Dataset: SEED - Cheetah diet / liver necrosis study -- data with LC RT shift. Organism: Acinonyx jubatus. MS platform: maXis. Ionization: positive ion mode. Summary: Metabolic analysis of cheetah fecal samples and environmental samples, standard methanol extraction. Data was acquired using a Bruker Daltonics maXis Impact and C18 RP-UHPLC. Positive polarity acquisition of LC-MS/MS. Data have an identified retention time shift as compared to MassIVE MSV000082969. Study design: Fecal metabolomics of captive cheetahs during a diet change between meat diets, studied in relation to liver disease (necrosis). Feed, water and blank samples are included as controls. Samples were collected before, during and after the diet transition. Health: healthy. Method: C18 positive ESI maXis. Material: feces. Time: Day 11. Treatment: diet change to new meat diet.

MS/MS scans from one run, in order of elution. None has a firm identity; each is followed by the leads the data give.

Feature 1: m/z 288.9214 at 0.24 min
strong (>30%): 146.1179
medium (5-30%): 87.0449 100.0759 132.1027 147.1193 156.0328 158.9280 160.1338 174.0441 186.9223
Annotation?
Small ions: 87.0449 C4H7O2+.

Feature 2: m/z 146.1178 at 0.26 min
strong (>30%): 87.0450 [C4H7O2+]
medium (5-30%): 84.0443 [C4H6NO+] 84.0817 [C5H10N+] 84.9606 144.1021 146.1175 [C7H16NO2+ (precursor)]
weak (<5%): 60.0838 86.0964 88.0487
Which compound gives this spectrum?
[M]+ of C7H16NO2; best candidate, uncertain: Acetylcholine, CC(=O)OCC[N+](C)(C)C.
Ranked candidates for C7H16NO2 [M]+: Acetylcholine, CC(=O)OCC[N+](C)(C)C (57%); Deoxycarnitine, C[N+](C)(C)CCCC(=O)O (9%); something else (34%)

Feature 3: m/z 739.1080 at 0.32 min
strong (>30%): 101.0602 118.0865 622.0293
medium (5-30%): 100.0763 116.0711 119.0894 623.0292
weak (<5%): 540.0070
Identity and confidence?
Small ions: 118.0865 C5H12NO2+, 116.0711 C5H10NO2+, 101.0602 C5H9O2+, 100.0763 C5H10NO+.

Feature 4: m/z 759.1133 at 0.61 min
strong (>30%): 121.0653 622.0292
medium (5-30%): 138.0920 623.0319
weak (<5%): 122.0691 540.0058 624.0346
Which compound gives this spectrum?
Small ions: 138.0920 C8H12NO+, 121.0653 C8H9O+.

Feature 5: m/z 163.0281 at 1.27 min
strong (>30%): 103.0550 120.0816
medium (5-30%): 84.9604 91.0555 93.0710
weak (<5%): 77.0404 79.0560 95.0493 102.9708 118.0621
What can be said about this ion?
Not annotated.

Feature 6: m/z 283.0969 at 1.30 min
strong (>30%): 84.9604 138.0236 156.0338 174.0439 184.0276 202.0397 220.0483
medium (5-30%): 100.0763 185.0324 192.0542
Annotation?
Likely calcium adduct ion: CaC11H19N2O4+.

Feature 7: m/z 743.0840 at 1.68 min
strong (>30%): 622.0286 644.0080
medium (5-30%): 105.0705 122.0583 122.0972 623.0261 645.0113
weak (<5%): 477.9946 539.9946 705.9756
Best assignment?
Small ions: 122.0972 C8H12N+, 105.0705 C8H9+.

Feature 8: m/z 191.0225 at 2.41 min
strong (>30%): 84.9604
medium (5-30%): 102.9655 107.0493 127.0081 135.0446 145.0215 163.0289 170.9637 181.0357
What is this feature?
Likely inorganic or metal-containing ion.

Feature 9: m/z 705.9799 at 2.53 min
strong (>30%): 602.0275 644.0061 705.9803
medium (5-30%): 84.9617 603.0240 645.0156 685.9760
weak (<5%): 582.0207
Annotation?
Precursor loses HF to 685.9760.

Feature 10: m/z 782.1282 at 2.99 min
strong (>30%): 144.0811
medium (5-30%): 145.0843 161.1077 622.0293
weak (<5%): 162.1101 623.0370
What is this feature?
Small ions: 161.1077 C10H13N2+, 144.0811 C10H10N+.

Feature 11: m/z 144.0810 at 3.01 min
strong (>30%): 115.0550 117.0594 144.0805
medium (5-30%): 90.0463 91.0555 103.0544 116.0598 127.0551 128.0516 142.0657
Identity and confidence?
The ion is C10H10N+.

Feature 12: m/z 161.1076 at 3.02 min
strong (>30%): 143.0729 [C10H9N+•] 144.0810 [C10H10N+]
medium (5-30%): 91.0549 [C7H7+] 103.0548 [C8H7+] 115.0545 [C9H7+] 117.0693 [C9H9+] 145.0839
weak (<5%): 116.0580 127.0546 155.0615
Best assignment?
Likely Tryptamine, NCCc1c[nH]c2ccccc12 (C10H12N2, [M+H]+). Class: Indoles and derivatives.
Ranked candidates for C10H12N2 [M+H]+: Tryptamine, NCCc1c[nH]c2ccccc12 (83%); something else (17%)

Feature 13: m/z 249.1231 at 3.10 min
strong (>30%): 144.0800 158.0963 [C11H12N+] 168.0804 [C12H10N+] 172.0763 [C11H10NO+] 196.0773
medium (5-30%): 143.0737 [C10H9N+•] 154.0645 [C11H8N+] 157.0890 [C11H11N+•] 214.0858 [C13H12NO2+] 232.0970 [C13H14NO3+]
What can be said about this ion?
Ion C13H17N2O3+, likely [M+H]+ of C13H16N2O3; structure open.
Ranked candidates for C13H16N2O3 [M+H]+: 2-amino-3-[2-(2-hydroxyethyl)-1H-indol-3-yl]propanoic acid, NC(Cc1c(CCO)[nH]c2ccccc12)C(=O)O (26%); NC(CC12COCC1Nc1ccccc12)C(=O)O (6%); NC(CC12CCOC1Nc1ccccc12)C(=O)O (4%); NC(CC12OCCC1Nc1ccccc12)C(=O)O (4%); something else (60%)

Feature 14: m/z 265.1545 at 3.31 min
strong (>30%): 120.0811 [C8H10N+]
medium (5-30%): 70.0670 72.0814 [C4H10N+] 103.0555 116.0712 [C5H10NO2+] 121.0851 166.0867 [C9H12NO2+]
weak (<5%): 95.0863 129.0717 132.9299
What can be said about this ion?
Ion C14H21N2O3+, likely [M+H]+ of C14H20N2O3; structure open.
Ranked candidates for C14H20N2O3 [M+H]+: Valylphenylalanine, CC(C)C(N)C(=O)NC(Cc1ccccc1)C(=O)O (10%); something else (90%)

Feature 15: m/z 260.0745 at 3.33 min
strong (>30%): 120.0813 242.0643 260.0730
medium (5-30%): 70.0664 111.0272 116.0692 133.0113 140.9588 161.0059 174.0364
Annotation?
Candidate ion formulas, none certain: C8H15NNaO7+ (59% of fragment height); C14H14NO2S+ (65% of fragment height). If right, neutral C8H15NO7, [M+Na]+. If C8H15NNaO7+: peaks explained: 242.0643 C8H13NNaO6+, 161.0059 C3H6NaO6+, 133.0113 C2H6NaO5+. Precursor loses H2O to 242.0643.

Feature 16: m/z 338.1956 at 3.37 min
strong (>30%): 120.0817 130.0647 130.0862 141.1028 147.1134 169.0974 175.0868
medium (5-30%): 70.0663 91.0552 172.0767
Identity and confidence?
Small ions: 147.1134 C6H15N2O2+, 141.1028 C7H13N2O+, 130.0647 C9H8N+, 120.0817 C8H10N+.

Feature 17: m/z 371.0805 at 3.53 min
strong (>30%): 205.0174 [C10H6ClN2O+] 223.0283 [C10H8ClN2O2+] 241.0381 [C10H10ClN2O3+]
medium (5-30%): 206.0210 224.0318 242.0427 259.0503
weak (<5%): 161.0297 181.9898 196.0034
What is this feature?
Ion formula probably C19H16ClN2O4+. A better scan would help confirm this.

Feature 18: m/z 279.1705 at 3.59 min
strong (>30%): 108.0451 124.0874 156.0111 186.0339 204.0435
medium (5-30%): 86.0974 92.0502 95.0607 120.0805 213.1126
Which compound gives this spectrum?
Ion formula probably C15H23N2O3+.

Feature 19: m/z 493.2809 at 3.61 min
strong (>30%): 265.0869 [C17H13O3+] 493.2817 [C28H37N4O4+ (precursor)]
medium (5-30%): 112.1133 120.0566 [C6H6N3+] 129.1384 [C7H17N2+] 155.1183 [C8H15N2O+] 229.2019 [C11H25N4O+] 251.0716 [C16H11O3+] 266.0881 464.2521
Annotation?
Tentatively O=C1C2c3cc(ccc3OC2c2ccc(O)cc2)C2CC(O)=NCCCN1CCCCNCCCN2 or a related isomer (C28H36N4O4, [M+H]+). Class: 2-arylbenzofuran flavonoids.
Ranked candidates for C28H36N4O4 [M+H]+: O=C1C2c3cc(ccc3OC2c2ccc(O)cc2)C2CC(O)=NCCCN1CCCCNCCCN2 (35%); O=C1CC2NCCCNCCCCN(CCCN1)C(=O)C=Cc1ccc(O)c(c1)Oc1ccc2cc1 (12%); O=C1CC2NCCCNCCCCN(CCCN1)C(=O)C1c3c(cccc32)OC1c1ccc(O)cc1 (11%); O=C1CC2NCCCCNCCCN(CCCN1)C(=O)C1c3cc2ccc3OC1c1ccc(O)cc1 (6%); something else (36%)

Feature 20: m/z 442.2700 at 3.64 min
strong (>30%): 206.1182 [C12H16NO2+]
medium (5-30%): 107.0493 [C7H7O+] 205.1337 [C12H17N2O+] 207.1218 220.1340 [C13H18NO2+] 276.2055 277.1931 294.2157 425.2452 [C25H33N2O4+] 442.2698 [C25H36N3O4+ (precursor)]
Annotation?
Ion C25H36N3O4+, likely [M+H]+ of C25H35N3O4; structure open. Class: Phenols.
Ranked candidates for C25H35N3O4 [M+H]+: NCCCCN(CCCNC(=O)CCc1ccc(O)cc1)C(=O)CCc1ccc(O)cc1 (in silico) (11%); O=C(CCc1ccc(O)cc1)NCCCCNCCCNC(=O)CCc1ccc(O)cc1 (in silico) (5%); something else (84%)

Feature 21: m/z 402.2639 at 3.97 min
strong (>30%): 402.2639 [C24H36NO4+ (precursor)]
medium (5-30%): 340.2662 384.2538 [C24H34NO3+]
weak (<5%): 214.1562 322.2529 [C23H32N+] 323.2607 330.2125 341.2706 385.2579 386.2520
Identity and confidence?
Ion C24H36NO4+, likely [M+H]+ of C24H35NO4; structure open.

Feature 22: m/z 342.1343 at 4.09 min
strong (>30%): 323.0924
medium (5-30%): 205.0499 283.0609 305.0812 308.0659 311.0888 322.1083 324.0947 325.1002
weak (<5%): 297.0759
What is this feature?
Ion formula probably C19H20NO5+. Much of the strong signal is not assigned to this ion.

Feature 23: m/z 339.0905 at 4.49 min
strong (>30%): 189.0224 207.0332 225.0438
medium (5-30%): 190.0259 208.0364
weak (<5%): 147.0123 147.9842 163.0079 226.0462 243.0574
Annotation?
Likely siloxane background ion.

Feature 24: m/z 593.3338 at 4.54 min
strong (>30%): 343.1657 [C19H23N2O4+] 344.1717
medium (5-30%): 345.1749 467.2410 468.2485 [C26H34N3O5+] 469.2576 591.3178 593.3307 [C33H45N4O6+ (precursor)]
weak (<5%): 466.2331 [C26H32N3O5+] 470.2618
Which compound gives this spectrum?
Ion C33H45N4O6+, likely [M+H]+ of C33H44N4O6; structure open. Class: Tetrapyrroles and derivatives.
Ranked candidates for C33H44N4O6 [M+H]+: CCC1=C(C)C(=O)NC1CC1=NC(=Cc2[nH]c(CC3NC(=O)C(CC)C3C)c(C)c2CCC(=O)O)C(CCC(=O)O)=C1C (in silico) (12%); CCC=C(C)C(Cc1[nH]c(C=C2N=C(CC3NC(=O)C(C)=C3CC)C(C)=C2CCC(=O)O)c(CCC(=O)O)c1C)NC=O (4%); something else (84%)

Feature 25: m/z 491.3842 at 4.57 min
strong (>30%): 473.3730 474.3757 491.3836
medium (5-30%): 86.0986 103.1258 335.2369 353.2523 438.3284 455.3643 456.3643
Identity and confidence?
Ion C29H51N2O4+, likely [M+H]+ of C29H50N2O4; structure open.

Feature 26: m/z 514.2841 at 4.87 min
strong (>30%): 126.0230 [C2H8NO3S+] 208.0643 [C7H14NO4S+] 227.1431 [C16H19O+] 335.2357 460.2511 [C26H38NO4S+] 478.2598
medium (5-30%): 253.1617 [C15H25OS+] 317.2261 [C24H29+] 336.2417 353.2466
What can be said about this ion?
The ion is C26H44NO7S+. Class: Steroids and steroid derivatives.

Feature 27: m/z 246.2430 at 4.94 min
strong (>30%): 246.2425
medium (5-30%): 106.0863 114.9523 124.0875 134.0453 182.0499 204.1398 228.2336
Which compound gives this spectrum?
Ion formula probably C14H32NO2+.

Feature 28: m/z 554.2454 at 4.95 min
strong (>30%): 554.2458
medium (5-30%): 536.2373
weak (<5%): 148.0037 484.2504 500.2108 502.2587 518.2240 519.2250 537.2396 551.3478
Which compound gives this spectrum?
Precursor loses H2O to 536.2373, 2 H2O to 518.2240.

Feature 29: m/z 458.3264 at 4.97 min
strong (>30%): 70.0661 [C4H8N+] 458.3254 [C28H44NO4+ (precursor)]
weak (<5%): 71.0716 157.0992 209.1346 213.1656 415.2501
Which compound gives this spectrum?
Ion formula probably C28H44NO4+.

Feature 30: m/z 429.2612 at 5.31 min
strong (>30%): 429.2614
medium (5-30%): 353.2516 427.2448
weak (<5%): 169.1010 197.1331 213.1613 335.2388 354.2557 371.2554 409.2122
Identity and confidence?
The ion is C24H38NaO5+.
